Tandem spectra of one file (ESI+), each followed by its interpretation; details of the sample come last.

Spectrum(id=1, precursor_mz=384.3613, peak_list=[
    (96.080,8),
    (102.087,6),
    (108.079,9),
    (110.105,4),
    (122.097,8,"C8H12N+"),
    (252.268,4,"C17H34N+"),
    (264.268,65,"C18H34N+"),
    (265.272,20),
    (266.273,7),
    (282.279,12),
    (336.327,5),
    (348.326,11),
    (366.339,15),
    (367.336,11,"C27H43+ loss of NH3"),
    (384.363,100,"C27H46N+ (precursor)")
])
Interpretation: Tentative composition C27H46N+. A better scan would help confirm this. Confidence 0.61. Retention time: 9.0 min.

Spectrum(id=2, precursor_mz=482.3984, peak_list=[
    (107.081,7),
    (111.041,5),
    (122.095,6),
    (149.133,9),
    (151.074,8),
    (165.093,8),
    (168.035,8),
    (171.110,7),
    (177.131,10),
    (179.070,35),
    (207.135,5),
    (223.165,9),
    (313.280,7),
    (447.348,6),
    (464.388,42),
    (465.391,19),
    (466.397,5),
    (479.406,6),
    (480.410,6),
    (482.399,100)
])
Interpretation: Tentative composition C32H52NO2+. A better scan would help confirm this. Retention time: 9.1 min.

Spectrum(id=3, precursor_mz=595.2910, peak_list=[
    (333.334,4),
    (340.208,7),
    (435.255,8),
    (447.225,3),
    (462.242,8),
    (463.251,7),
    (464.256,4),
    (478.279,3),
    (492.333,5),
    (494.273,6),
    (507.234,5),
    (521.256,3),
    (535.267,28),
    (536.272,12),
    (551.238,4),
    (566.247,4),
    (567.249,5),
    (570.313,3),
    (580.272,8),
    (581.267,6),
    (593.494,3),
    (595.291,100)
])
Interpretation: Neutral losses: C2H4O2 to 535.267, C5H8O4 to 463.251. Retention time: 9.1 min.

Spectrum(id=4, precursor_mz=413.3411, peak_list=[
    (95.085,9,"C7H11+"),
    (107.087,6),
    (109.101,6,"C8H13+"),
    (121.101,5,"C9H13+"),
    (123.079,7),
    (133.101,5,"C10H13+"),
    (135.117,8,"C10H15+"),
    (147.081,4,"C10H11O+"),
    (147.116,4,"C11H15+"),
    (151.076,100,"C9H11O2+"),
    (152.078,10),
    (163.111,5,"C11H15O+"),
    (165.090,25,"C10H13O2+"),
    (171.116,5,"C13H15+"),
    (173.097,9,"C12H13O+"),
    (177.091,20,"C11H13O2+"),
    (189.092,7,"C12H13O2+"),
    (191.107,27,"C12H15O2+"),
    (203.107,5,"C13H15O2+"),
    (205.122,17,"C13H17O2+"),
    (366.375,6),
    (413.340,13,"C28H45O2+ (precursor)")
])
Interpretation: Tentatively CC(C)=CCCC(C)CCCC(C)=CCCC1(C)CCc2cc(O)c(C)c(C)c2O1 or a related isomer (C28H44O2, [M+H]+). Likely class: Prenol lipids. Confidence 0.52. Retention time: 9.2 min.
Ranked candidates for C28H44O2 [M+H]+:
  CC(C)=CCCC(C)CCCC(C)=CCCC1(C)CCc2cc(O)c(C)c(C)c2O1 (0.37)
  CC(=CCCC1(C)CCc2c(C)c(O)cc(C)c2O1)CCC=C(C)CCCC(C)C (0.20)
  C=CC(C(C)CCC=C(C)CCCC(C)C)C1(C)CCc2c(C)c(O)cc(C)c2O1 (0.03)
  not listed (0.40)

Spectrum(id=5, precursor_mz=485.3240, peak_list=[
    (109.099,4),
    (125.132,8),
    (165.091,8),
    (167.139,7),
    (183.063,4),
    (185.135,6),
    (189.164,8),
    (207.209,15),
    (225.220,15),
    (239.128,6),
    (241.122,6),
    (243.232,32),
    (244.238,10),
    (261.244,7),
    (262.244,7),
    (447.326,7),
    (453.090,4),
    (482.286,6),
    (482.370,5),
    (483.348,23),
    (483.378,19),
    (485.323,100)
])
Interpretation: Low-mass fragments fit 125.132 C9H17+. Retention time: 9.3 min.

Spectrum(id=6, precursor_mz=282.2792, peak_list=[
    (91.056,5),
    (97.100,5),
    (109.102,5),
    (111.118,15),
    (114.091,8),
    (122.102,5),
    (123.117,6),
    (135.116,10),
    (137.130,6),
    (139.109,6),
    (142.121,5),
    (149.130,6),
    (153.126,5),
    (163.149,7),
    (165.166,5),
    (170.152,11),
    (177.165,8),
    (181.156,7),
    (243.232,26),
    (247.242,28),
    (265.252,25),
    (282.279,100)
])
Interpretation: Probably FA 18:1 amide, C18H35NO, as [M+H]+. Retention time: 9.3 min.

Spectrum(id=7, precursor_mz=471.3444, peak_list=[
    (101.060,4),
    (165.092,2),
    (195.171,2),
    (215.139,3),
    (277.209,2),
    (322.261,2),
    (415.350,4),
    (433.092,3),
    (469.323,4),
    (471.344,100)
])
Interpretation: The ion is C28H48NaO4+. This ion alone may not settle the call. Retention time: 9.3 min.

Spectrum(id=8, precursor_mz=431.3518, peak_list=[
    (119.084,5),
    (135.117,9,"C10H15+"),
    (145.101,7,"C11H13+"),
    (147.117,12,"C11H15+"),
    (149.132,11,"C11H17+"),
    (150.092,5),
    (159.116,6,"C12H15+"),
    (161.131,10,"C12H17+"),
    (173.134,5),
    (187.147,5,"C14H19+"),
    (201.163,7,"C15H21+"),
    (211.149,5),
    (215.181,6),
    (216.181,5),
    (251.200,5,"C16H27O2+"),
    (264.267,11),
    (321.257,6),
    (339.267,15),
    (357.277,6,"C24H37O2+ loss of C4H10O"),
    (413.341,100,"C28H45O2+ loss of H2O"),
    (414.343,42),
    (415.348,5)
])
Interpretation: Tentative composition C28H47O3+. Confidence 0.59. Retention time: 9.3 min.
Ranked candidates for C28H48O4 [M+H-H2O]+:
  CC(C)COC(=O)CCC(C)C1CCC2C3CCC4CC(O)CCC4(C)C3CC(O)C12C (0.04)
  CCCCOC(=O)CCC(C)C1CCC2C3CCC4CC(O)CCC4(C)C3CC(O)C12C (0.04)
  CC(CCC(=O)OC(C)(C)C)C1CCC2C3C(O)CC4CCCCC4(C)C3CC(O)C12C (0.03)
  CCC(C)OC(=O)CCC(C)C1CCC2C3CCC4CC(O)CCC4(C)C3CC(O)C12C (0.03)
  not listed (0.86)

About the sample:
Species: Homo sapiens
Acquired on: maXis
Study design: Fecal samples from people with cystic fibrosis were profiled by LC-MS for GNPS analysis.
Clinical group: cystic fibrosis
Material: feces
Study: CF Fecal study
